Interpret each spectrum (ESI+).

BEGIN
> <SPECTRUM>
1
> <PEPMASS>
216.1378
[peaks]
	mz:202.077 i:44
	mz:199.140 i:146
	mz:198.129 i:999 ann:C14H16N+ (H2O lost)
	mz:198.091 i:124
	mz:185.120 i:55
	mz:183.102 i:90
	mz:182.099 i:93
	mz:170.095 i:45 ann:C12H12N+ (C2H6O lost)
	mz:168.080 i:237 ann:C12H10N+ (C2H8O lost)
	mz:164.994 i:47
	mz:156.092 i:124
END
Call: Tentative composition C14H18NO+. Confidence 0.63. Retention 3.2 min.

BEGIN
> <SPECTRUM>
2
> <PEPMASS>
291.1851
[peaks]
	mz:291.185 i:999 ann:C20H23N2+ (precursor)
	mz:276.161 i:8
	mz:275.153 i:48 ann:C19H19N2+ (CH4 lost)
	mz:263.153 i:9 ann:C18H19N2+ (C2H4 lost)
	mz:263.121 i:7
	mz:262.139 i:47
	mz:261.138 i:180 ann:C18H17N2+ (C2H6 lost)
	mz:249.123 i:5
	mz:248.127 i:14
	mz:247.126 i:21
	mz:246.107 i:14
	mz:234.125 i:6
	mz:233.108 i:10 ann:C16H13N2+ (C4H10 lost)
	mz:221.112 i:6
	mz:185.110 i:19
	mz:173.072 i:11
	mz:172.093 i:6
	mz:171.092 i:28 ann:C11H11N2+
	mz:159.092 i:6
	mz:158.088 i:21
END
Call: Tentative composition C20H23N2+. Confidence 0.75. Retention 4.4 min.

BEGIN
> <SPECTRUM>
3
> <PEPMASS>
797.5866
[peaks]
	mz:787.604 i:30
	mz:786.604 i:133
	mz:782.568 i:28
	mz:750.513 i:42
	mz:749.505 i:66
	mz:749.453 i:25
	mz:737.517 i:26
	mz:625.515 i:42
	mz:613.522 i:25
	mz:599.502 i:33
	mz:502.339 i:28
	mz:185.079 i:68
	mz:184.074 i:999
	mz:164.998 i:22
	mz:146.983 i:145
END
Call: Tentative composition C45H83NO8P+. Retention 6.6 min.

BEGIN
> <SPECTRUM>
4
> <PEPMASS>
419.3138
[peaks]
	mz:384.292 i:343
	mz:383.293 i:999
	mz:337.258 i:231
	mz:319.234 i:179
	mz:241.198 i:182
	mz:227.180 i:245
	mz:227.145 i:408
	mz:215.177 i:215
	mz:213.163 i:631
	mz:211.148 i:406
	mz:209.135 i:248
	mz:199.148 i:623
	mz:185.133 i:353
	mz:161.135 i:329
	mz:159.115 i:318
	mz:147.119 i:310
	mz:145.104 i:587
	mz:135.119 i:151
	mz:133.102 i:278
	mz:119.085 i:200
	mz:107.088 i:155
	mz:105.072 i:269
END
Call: Tentative composition C26H43O4+. This ion alone may not settle the call. Some main peaks are unassigned, so the spectrum may be mixed. Retention 5.9 min.

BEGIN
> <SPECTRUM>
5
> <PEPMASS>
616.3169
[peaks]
	mz:560.273 i:116
	mz:464.263 i:176
	mz:463.273 i:284 ann:C23H43O7S+
	mz:462.262 i:971
	mz:338.249 i:197
	mz:337.253 i:999
	mz:320.236 i:116 ann:C23H30N+
	mz:319.240 i:475 ann:C24H31+
	mz:309.247 i:93
	mz:228.153 i:93
	mz:227.145 i:494 ann:C13H23OS+
	mz:225.164 i:100 ann:C17H21+
	mz:223.151 i:99 ann:C14H23S+
	mz:213.161 i:176
	mz:211.155 i:121
	mz:209.131 i:201 ann:C16H17+
	mz:208.062 i:341 ann:C7H14NO4S+
	mz:199.147 i:90 ann:C15H19+
	mz:185.123 i:112
	mz:159.118 i:117
	mz:145.101 i:155 ann:C11H13+
	mz:126.023 i:413
END
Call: C30H50NO10S+; most likely C30H49NO10S as [M+H]+. No structure assigned. Likely class: Steroids and steroid derivatives. Confidence 0.82. Retention 4.6 min.
Structure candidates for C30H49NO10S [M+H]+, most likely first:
  CC(CCC(=O)NCCS(=O)(=O)O)C1CCC2C3C(O)CC4CC(OC(=O)CCC(=O)O)CCC4(C)C3CC(O)C12C (in silico) (16%)
  not listed (84%)

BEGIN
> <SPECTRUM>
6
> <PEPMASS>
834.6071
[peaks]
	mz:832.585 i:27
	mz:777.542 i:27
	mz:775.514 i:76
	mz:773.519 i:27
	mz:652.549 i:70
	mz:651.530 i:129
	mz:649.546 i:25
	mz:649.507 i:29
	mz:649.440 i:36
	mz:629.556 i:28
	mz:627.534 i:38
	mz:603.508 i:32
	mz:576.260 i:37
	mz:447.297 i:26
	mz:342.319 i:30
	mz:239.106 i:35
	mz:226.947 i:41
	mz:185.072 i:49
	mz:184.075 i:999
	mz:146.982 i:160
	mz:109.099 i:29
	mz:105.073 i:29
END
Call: C48H85NO8P+; most likely C48H84NO8P as [M+H]+. No structure assigned. Likely class: Glycerophospholipids. Confidence 0.72. Retention 6.3 min.

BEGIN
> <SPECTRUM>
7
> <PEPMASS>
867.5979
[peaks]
	mz:808.610 i:48
	mz:808.564 i:96
	mz:799.156 i:60
	mz:749.533 i:65
	mz:476.193 i:48
	mz:475.233 i:57
	mz:473.232 i:59
	mz:464.298 i:57
	mz:447.296 i:49
	mz:446.296 i:241
	mz:445.460 i:51
	mz:445.290 i:999
	mz:445.217 i:178
	mz:444.288 i:62
	mz:443.279 i:190
	mz:443.218 i:55
	mz:441.254 i:57
	mz:370.274 i:48
	mz:249.258 i:66 ann:C18H33+
	mz:220.151 i:51
	mz:146.983 i:100
	mz:124.057 i:51
END
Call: Tentative composition C50H84NaO10+. Confidence 0.76. Retention 5.7 min.

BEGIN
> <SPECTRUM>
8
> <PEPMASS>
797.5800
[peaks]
	mz:787.566 i:65
	mz:786.617 i:95
	mz:783.551 i:42
	mz:782.578 i:57
	mz:750.516 i:32
	mz:749.495 i:108
	mz:737.495 i:40
	mz:723.485 i:35
	mz:626.531 i:55
	mz:625.512 i:55
	mz:625.474 i:72
	mz:613.508 i:41
	mz:603.528 i:65
	mz:506.359 i:34
	mz:502.330 i:44 ann:C26H49NO6P+
	mz:427.288 i:40
	mz:425.233 i:31
	mz:421.231 i:70
	mz:355.263 i:44
	mz:185.078 i:55
	mz:184.075 i:999
	mz:146.980 i:61
END
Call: Likely the lipid PC 36:5 (C44H78NO8P, [M+NH4]+). Confidence 0.76. Retention 6.2 min.

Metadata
Source given for the study: animalia
Acquired on: maXis
Preparation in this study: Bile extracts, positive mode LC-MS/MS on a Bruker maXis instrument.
Material: bile
Method: positive mode LC-MS/MS, maXis
Dataset: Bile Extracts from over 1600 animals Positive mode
